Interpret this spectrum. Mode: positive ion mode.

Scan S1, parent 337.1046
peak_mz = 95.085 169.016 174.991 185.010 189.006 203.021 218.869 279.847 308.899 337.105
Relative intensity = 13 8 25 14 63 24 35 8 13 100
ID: Best ion formula, uncertain: C18H18NaO5+. This scan alone may not settle the call. Much of the strong signal is not assigned to this ion. Observed at 497 s.

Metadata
Species: Mus musculus
Instrument: Q Exactive
Study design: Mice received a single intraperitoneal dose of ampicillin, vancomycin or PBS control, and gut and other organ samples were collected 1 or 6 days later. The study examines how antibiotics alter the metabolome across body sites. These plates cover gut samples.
Sample metadata: extract: methanol-water (1:1); material: colon; method: reverse phase C18, positive ESI, Q Exactive
Data set: ABX 3D Mouse Plates 1-16
